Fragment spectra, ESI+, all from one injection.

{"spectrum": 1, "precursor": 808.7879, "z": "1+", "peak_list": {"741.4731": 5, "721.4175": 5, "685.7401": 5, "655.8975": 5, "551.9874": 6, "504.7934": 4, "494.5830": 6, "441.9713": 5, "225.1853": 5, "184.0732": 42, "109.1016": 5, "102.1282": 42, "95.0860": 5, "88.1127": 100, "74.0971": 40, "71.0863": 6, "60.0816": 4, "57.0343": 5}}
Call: Fragments with one fitting formula: 109.1016 C8H13+, 102.1282 C6H16N+, 88.1127 C5H14N+, 74.0971 C4H12N+, 71.0863 C5H11+. Formula: undetermined. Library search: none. It comes off at 29.9 min. Energy setting: 30.

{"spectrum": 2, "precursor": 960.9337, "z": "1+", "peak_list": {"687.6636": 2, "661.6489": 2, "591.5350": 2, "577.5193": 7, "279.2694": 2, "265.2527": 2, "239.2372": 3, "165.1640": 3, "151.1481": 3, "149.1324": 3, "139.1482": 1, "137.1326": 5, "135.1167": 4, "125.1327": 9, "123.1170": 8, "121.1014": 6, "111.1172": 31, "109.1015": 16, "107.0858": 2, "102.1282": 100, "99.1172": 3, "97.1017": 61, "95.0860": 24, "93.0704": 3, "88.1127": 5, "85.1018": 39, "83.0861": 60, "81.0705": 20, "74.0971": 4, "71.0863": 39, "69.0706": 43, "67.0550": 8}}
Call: Fragments with one fitting formula: 125.1327 C9H17+, 123.1170 C9H15+, 121.1014 C9H13+, 111.1172 C8H15+, 109.1015 C8H13+, 102.1282 C6H16N+, 97.1017 C7H13+, 95.0860 C7H11+, 85.1018 C6H13+, 83.0861 C6H11+, 81.0705 C6H9+, 71.0863 C5H11+, 69.0706 C5H9+. Formula: undetermined. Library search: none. It comes off at 30.0 min. Energy setting: 30.

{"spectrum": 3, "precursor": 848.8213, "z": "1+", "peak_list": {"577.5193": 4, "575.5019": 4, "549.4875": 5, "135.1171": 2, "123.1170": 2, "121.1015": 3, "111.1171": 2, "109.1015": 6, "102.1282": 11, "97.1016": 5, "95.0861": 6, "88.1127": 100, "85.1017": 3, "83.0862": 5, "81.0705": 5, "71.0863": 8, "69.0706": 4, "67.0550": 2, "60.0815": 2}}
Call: Fragments with one fitting formula: 109.1015 C8H13+, 102.1282 C6H16N+, 95.0861 C7H11+, 88.1127 C5H14N+, 81.0705 C6H9+. Formula: undetermined. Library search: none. It comes off at 30.0 min. Energy setting: 30.

{"spectrum": 4, "precursor": 920.9005, "z": "1+", "peak_list": {"647.6337": [5, "C43H83O3+"], "621.6163": 2, "577.5182": 4, "551.5037": 3, "265.2523": 2, "239.2369": [5, "C16H31O+"], "169.1950": 2, "151.1481": 2, "149.1324": 2, "141.1636": 2, "137.1324": 3, "135.1168": 3, "127.1484": 3, "125.1327": [5, "C9H17+"], "123.1170": 4, "121.1013": 3, "113.1328": 4, "111.1172": [15, "C8H15+"], "109.1016": [7, "C8H13+"], "102.1282": 17, "99.1173": [9, "C7H15+"], "97.1017": [30, "C7H13+"], "95.0860": [15, "C7H11+"], "88.1126": 35, "85.1018": [80, "C6H13+"], "83.0862": [28, "C6H11+"], "81.0705": [14, "C6H9+"], "74.0971": 2, "71.0863": [100, "C5H11+"], "69.0706": [20, "C5H9+"], "67.0550": [7, "C5H7+"]}}
Call: Best ion formula, uncertain: C59H118NO5+. (p = 0.58). It comes off at 30.0 min. Energy setting: 30.

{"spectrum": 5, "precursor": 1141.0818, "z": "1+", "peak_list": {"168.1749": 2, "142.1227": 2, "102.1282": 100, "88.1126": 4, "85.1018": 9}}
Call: Fragments with one fitting formula: 102.1282 C6H16N+, 85.1018 C6H13+. Formula: undetermined. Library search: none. It comes off at 30.0 min. Energy setting: 30.

{"spectrum": 6, "precursor": 932.8628, "z": "1+", "peak_list": {"227.8690": 2, "198.1849": 3, "135.1169": 1, "123.1170": 2, "109.1016": 4, "102.1282": 100, "95.0859": 3, "88.1127": 13, "85.1018": [11, "C6H13+"], "83.0860": 1, "81.0705": 2, "74.0972": 25, "71.0862": 2, "69.0706": 1}}
Call: Best ion formula, uncertain: C59H114NO6+. (p = 0.80). It comes off at 30.0 min. Energy setting: 30.

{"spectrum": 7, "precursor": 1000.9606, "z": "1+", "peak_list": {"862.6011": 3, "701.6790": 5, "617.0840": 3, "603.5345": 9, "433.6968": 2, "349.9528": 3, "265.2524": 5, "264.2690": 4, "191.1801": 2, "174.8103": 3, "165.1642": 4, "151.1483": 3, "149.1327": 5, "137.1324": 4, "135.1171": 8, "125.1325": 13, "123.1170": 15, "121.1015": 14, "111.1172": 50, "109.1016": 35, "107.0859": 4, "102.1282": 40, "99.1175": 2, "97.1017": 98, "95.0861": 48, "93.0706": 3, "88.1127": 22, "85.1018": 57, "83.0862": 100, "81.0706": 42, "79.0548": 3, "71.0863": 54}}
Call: Fragments with one fitting formula: 149.1327 C11H17+, 135.1171 C10H15+, 125.1325 C9H17+, 123.1170 C9H15+, 121.1015 C9H13+, 111.1172 C8H15+, 109.1016 C8H13+, 102.1282 C6H16N+, 97.1017 C7H13+, 95.0861 C7H11+, 88.1127 C5H14N+, 85.1018 C6H13+, 83.0862 C6H11+, 81.0706 C6H9+, 71.0863 C5H11+. Formula: undetermined. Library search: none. It comes off at 30.0 min. Energy setting: 30.

{"spectrum": 8, "precursor": 778.7436, "z": "1+", "peak_list": {"369.3516": [100, "C27H45+"], "287.2734": [10, "C21H35+"], "273.2576": [7, "C20H33+"], "259.2421": [12, "C19H31+"], "257.2264": [9, "C19H29+"], "247.2422": [8, "C18H31+"], "243.2108": [16, "C18H27+"], "233.2264": [11, "C17H29+"], "229.1952": [9, "C17H25+"], "219.2107": [7, "C16H27+"], "215.1796": [16, "C16H23+"], "203.1796": [12, "C15H23+"], "201.1639": [8, "C15H21+"], "189.1639": [13, "C14H21+"], "175.1483": [24, "C13H19+"], "165.1638": [8, "C12H21+"], "163.1482": [8, "C12H19+"], "161.1325": [50, "C12H17+"], "149.1326": [23, "C11H17+"], "147.1169": [52, "C11H15+"], "137.1326": [8, "C10H17+"], "135.1169": [37, "C10H15+"], "133.1013": [10, "C10H13+"], "123.1171": [15, "C9H15+"], "121.1015": [16, "C9H13+"], "111.1172": [13, "C8H15+"], "109.1016": [30, "C8H13+"], "107.0860": [9, "C8H11+"], "97.1017": [14, "C7H13+"], "95.0861": [27, "C7H11+"], "85.1018": [8, "C6H13+"], "83.0862": [16, "C6H11+"], "81.0705": [19, "C6H9+"], "71.0863": [15, "C5H11+"], "69.0706": [8, "C5H9+"], "57.0707": [10, "C4H9+"]}}
Call: Tentatively the lipid CE 26:2 (C53H92O2, [M+NH4]+). (p = 0.52). It comes off at 30.1 min. Energy setting: 30.

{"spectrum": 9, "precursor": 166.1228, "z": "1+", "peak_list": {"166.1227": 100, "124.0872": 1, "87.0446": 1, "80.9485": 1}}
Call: Best ion formula, uncertain: C10H16NO+. It comes off at 30.1 min. Energy setting: 30.

{"spectrum": 10, "precursor": 894.8831, "z": "1+", "peak_list": {"621.6183": [7, "C41H81O3+"], "551.5016": 8, "239.2370": [5, "C16H31O+"], "227.9285": 1, "141.1637": 1, "127.1483": [5, "C9H19+"], "125.1328": 1, "123.1170": [6, "C9H15+"], "113.1328": [4, "C8H17+"], "111.1173": 3, "109.1016": [7, "C8H13+"], "102.1282": 19, "99.1174": [15, "C7H15+"], "97.1017": [5, "C7H13+"], "95.0861": [9, "C7H11+"], "88.1127": 28, "85.1018": [79, "C6H13+"], "83.0862": [7, "C6H11+"], "81.0706": [6, "C6H9+"], "74.0972": 3, "71.0863": [100, "C5H11+"], "69.0706": [5, "C5H9+"], "67.0550": 1}}
Call: Best ion formula, uncertain: C57H116NO5+. (p = 0.62). It comes off at 30.1 min. Energy setting: 30.

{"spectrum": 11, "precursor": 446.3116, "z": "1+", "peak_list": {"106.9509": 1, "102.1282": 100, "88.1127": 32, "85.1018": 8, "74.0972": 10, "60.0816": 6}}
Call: Ranked ion formulas (unconfirmed): C23H44NO7+ (86% of fragment height). Under C23H44NO7+: main product ions: 102.1282 C6H16N+, 88.1127 C5H14N+, 85.1018 C6H13+, 74.0972 C4H12N+, 60.0816 C3H10N+. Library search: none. It comes off at 30.1 min. Energy setting: 30.

{"spectrum": 12, "precursor": 1004.9554, "z": "1+", "peak_list": {"745.7009": 1, "731.6920": [9, "C48H91O4+"], "717.6744": [7, "C47H89O4+"], "705.6768": [8, "C46H89O4+"], "703.6579": 1, "691.6586": 1, "689.6427": 1, "593.5496": 3, "591.5350": [9, "C38H71O4+"], "577.5189": 3, "565.5200": 2, "551.5032": 2, "265.2522": 3, "239.2372": 3, "227.8124": 1, "151.1480": 2, "137.1326": [5, "C10H17+"], "135.1168": 3, "125.1325": 2, "123.1171": [8, "C9H15+"], "121.1015": [5, "C9H13+"], "111.1172": [7, "C8H15+"], "109.1016": [16, "C8H13+"], "102.1282": 22, "97.1017": [15, "C7H13+"], "95.0861": [29, "C7H11+"], "88.1127": 100, "85.1018": [12, "C6H13+"], "83.0862": [16, "C6H11+"], "81.0706": [19, "C6H9+"], "74.0971": 4, "71.0863": [12, "C5H11+"]}}
Call: Ion formula C64H126NO6+; adduct and structure open. Likely class: Glycerolipids. This scan alone may not settle the call. (p = 0.96). It comes off at 30.1 min. Energy setting: 30.

{"spectrum": 13, "precursor": 240.2323, "z": "1+", "peak_list": {"240.2322": [100, "C15H30NO+ precursor"], "222.2045": 3, "198.1853": [3, "C12H24NO+ (C3H6 lost)"], "195.1856": 2, "183.1857": 20, "180.1746": [3, "C12H22N+ (C3H8O lost)"], "180.1386": 1, "169.1700": 6, "168.1746": 1, "158.1541": 1, "155.1543": 4, "153.1386": 3, "141.1386": 7, "141.1275": [3, "C9H17O+ (C6H13N lost)"], "140.1434": [12, "C9H18N+ (C6H12O lost)"], "138.1276": [2, "C9H16N+ (C6H14O lost)"], "126.1280": [6, "C8H16N+ (C7H14O lost)"], "123.1172": [2, "C9H15+ (C6H15NO lost)"], "109.1016": 1, "105.0339": 1, "103.1316": 2, "102.1283": [3, "C6H16N+ (C9H14O lost)"], "100.1126": [44, "C6H14N+ (C9H16O lost)"], "98.0968": 2, "97.1017": 1, "95.0862": 1, "89.0603": 1, "86.0970": [19, "C5H12N+ (C10H18O lost)"], "83.0862": [3, "C6H11+ (C9H19NO lost)"], "83.0498": 1, "72.0815": [8, "C4H10N+ (C11H20O lost)"], "71.0862": [2, "C5H11+ (C10H19NO lost)"], "69.0706": 2, "59.0499": 1, "58.0659": [2, "C3H8N+ (C12H22O lost)"], "57.0707": 1}}
Call: Ion C15H30NO+, likely [M+H]+ of C15H29NO; structure open. (p = 0.77). It comes off at 30.1 min. Energy setting: 30.

{"spectrum": 14, "precursor": 1155.0989, "z": "1+", "peak_list": {"102.1282": 100, "88.1127": 1, "85.1018": [9, "C6H13+"]}}
Call: Best ion formula, uncertain: C75H144NO6+. (p = 0.79). It comes off at 30.2 min. Energy setting: 30.

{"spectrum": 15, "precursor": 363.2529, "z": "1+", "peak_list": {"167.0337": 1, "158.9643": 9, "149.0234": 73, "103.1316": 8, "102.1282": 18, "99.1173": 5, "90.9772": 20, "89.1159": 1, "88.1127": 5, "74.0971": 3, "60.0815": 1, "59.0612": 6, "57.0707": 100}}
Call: Fragments with one fitting formula: 102.1282 C6H16N+, 88.1127 C5H14N+. Formula: undetermined. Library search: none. It comes off at 30.2 min. Energy setting: 30.

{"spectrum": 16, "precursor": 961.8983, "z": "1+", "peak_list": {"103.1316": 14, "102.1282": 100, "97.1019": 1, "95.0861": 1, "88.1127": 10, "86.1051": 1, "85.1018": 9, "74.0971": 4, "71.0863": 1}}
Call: Fragments with one fitting formula: 102.1282 C6H16N+, 88.1127 C5H14N+, 85.1018 C6H13+. Formula: undetermined. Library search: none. It comes off at 30.2 min. Energy setting: 30.

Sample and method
Organism: Homo sapiens
Mass spectrometer: Thermo Q Exactive Orbitrap
Run details: material: pancreatic cancer cells; extract: methanol/MTBE/water lipid extraction (upper MTBE phase); strain: MiaPaCa-2; chromatography: Reversed phase; Cadenza CD-C18 HPLC column (3.0 μm) 2.0 mm i.d. x 150 mm length (Imtakt, CD025)
Project: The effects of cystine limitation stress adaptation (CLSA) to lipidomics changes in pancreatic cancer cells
